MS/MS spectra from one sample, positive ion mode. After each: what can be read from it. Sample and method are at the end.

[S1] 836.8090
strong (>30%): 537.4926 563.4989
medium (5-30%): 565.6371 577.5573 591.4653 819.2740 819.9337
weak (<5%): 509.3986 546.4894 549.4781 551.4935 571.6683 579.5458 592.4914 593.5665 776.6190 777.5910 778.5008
The ion is C53H106NO5+. Much of the strong signal is not assigned to this ion. Elutes at 28.9 min.

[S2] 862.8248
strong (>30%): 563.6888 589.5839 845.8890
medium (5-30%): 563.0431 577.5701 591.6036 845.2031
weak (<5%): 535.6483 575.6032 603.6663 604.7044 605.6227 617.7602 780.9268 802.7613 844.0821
Best ion formula, uncertain: C55H108NO5+. This scan alone may not settle the call. Elutes at 28.9 min.

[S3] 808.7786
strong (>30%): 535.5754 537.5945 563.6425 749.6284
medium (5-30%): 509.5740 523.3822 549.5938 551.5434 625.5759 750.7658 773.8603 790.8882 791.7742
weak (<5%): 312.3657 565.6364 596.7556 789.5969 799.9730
Best ion formula, uncertain: C51H102NO5+. Elutes at 28.5 min.

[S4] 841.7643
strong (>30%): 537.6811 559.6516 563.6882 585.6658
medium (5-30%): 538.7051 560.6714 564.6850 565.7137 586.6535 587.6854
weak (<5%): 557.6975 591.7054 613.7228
Best ion formula, uncertain: C53H102NaO5+. Another ion of the same compound would help confirm this. Elutes at 29.0 min.

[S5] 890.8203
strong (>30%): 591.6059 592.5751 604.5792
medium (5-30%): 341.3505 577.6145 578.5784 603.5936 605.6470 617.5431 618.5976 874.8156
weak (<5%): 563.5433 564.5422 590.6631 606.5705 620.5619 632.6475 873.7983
The ion is C56H108NO6+. This scan alone may not settle the call. Elutes at 28.4 min.

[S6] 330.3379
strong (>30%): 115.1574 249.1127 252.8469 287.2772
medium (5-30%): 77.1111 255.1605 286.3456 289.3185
Best ion formula, uncertain: C20H44NO2+. Much of the strong signal is not assigned to this ion. Elutes at 28.6 min.

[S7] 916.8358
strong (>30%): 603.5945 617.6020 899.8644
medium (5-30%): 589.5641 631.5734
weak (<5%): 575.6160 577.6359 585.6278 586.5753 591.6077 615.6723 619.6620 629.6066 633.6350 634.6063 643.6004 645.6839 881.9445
Best ion formula, uncertain: C58H110NO6+. Elutes at 28.4 min.

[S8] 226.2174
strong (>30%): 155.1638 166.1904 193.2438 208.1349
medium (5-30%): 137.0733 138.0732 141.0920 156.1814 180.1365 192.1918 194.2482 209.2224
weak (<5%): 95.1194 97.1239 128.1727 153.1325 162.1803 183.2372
Best ion formula, uncertain: C14H28NO+. This scan alone may not settle the call. Much of the strong signal is not assigned to this ion. Elutes at 28.6 min.

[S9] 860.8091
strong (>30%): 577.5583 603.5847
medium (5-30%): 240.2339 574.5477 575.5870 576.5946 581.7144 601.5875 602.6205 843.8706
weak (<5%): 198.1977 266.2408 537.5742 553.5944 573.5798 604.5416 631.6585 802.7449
Best ion formula, uncertain: C55H106NO5+. This scan alone may not settle the call. Elutes at 28.8 min.

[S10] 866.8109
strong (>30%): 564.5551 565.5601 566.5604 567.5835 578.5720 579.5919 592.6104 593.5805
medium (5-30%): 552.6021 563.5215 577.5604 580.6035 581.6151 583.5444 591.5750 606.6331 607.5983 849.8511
Best ion formula, uncertain: C54H106NO6+. The selected precursor is its M+2 isotope peak. Elutes at 28.5 min.

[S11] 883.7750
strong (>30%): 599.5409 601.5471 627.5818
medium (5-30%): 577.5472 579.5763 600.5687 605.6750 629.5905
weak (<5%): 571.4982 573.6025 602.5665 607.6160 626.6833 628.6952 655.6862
The ion is C55H104NaO6+. This scan alone may not settle the call. Elutes at 28.8 min.

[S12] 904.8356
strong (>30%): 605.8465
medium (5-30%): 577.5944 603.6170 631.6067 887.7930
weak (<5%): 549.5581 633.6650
Best ion formula, uncertain: C57H110NO6+. This scan alone may not settle the call. Much of the strong signal is not assigned to this ion. Elutes at 28.6 min.

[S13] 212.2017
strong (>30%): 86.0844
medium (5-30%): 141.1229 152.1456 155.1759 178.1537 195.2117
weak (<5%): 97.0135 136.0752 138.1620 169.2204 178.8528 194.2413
Best ion formula, uncertain: C13H26NO+. This scan alone may not settle the call. Much of the strong signal is not assigned to this ion. Elutes at 28.4 min.

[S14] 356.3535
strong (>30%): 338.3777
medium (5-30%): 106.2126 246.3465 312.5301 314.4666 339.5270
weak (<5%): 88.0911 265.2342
The ion is C22H46NO2+. Much of the strong signal is not assigned to this ion. Elutes at 28.8 min.

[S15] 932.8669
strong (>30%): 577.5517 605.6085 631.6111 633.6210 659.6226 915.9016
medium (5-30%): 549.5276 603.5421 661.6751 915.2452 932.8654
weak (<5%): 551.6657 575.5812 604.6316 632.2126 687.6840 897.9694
Best ion formula, uncertain: C59H114NO6+. Elutes at 29.1 min.

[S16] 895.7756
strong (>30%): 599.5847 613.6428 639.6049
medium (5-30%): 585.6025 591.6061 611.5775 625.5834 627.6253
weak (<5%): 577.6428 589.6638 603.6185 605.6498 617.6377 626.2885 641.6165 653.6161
The ion is C56H104NaO6+. This scan alone may not settle the call. Elutes at 28.5 min.

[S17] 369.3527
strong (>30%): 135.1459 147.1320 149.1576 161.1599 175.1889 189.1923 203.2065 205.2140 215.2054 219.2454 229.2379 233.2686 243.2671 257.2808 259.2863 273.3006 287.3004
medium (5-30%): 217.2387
The ion is C27H45+. This scan alone may not settle the call. Much of the strong signal is not assigned to this ion. Elutes at 29.0 min.

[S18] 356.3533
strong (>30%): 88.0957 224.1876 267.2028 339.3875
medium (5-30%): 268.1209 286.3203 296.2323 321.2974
The ion is C22H46NO2+. Much of the strong signal is not assigned to this ion. Elutes at 28.9 min.

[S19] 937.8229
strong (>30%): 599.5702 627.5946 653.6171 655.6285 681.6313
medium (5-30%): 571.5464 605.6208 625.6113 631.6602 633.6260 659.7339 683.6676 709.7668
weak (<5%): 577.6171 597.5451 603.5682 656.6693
The ion is C59H110NaO6+. This scan alone may not settle the call. Elutes at 29.1 min.

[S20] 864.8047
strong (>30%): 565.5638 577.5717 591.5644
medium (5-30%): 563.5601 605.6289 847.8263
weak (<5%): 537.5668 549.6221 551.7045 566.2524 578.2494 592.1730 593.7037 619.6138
Best ion formula, uncertain: C54H106NO6+. This scan alone may not settle the call. Elutes at 28.4 min.

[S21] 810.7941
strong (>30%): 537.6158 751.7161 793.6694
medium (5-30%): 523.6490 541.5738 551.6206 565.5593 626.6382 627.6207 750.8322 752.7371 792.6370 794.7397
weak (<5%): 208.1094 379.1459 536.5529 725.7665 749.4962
Best ion formula, uncertain: C51H104NO5+. Elutes at 29.0 min.

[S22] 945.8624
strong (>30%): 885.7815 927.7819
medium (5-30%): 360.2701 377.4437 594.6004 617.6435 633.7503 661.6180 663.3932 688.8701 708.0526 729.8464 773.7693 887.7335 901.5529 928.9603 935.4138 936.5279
Best ion formula, uncertain: C59H113N2O6+. Another ion of the same compound would help confirm this. Elutes at 28.6 min.

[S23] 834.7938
strong (>30%): 577.5079 [C36H67NO4+•] 592.5294
medium (5-30%): 240.2616 545.5701 549.4771 551.5692 563.6406 570.5872 578.3645 593.5301 747.5104
weak (<5%): 537.6083 550.6184 565.5873 571.5733 750.0331 777.4702 816.4022
Best ion formula, uncertain: C53H104NO5+. Elutes at 28.8 min.

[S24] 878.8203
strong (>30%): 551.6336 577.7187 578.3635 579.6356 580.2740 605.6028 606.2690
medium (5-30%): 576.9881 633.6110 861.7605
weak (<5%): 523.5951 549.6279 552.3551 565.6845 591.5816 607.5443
Best ion formula, uncertain: C55H108NO6+. Elutes at 28.6 min.

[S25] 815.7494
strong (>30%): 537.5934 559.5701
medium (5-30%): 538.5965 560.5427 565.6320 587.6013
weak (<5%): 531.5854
Best ion formula, uncertain: C51H100NaO5+. Another ion of the same compound would help confirm this. Elutes at 29.0 min.

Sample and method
Source: Homo sapiens
Mass spectrometer: LTQ Orbitrap Velos
Sample: strain: HEK293T; material: cells; treatment: viral protein NSP12 plasmid; time: 48 h
Title: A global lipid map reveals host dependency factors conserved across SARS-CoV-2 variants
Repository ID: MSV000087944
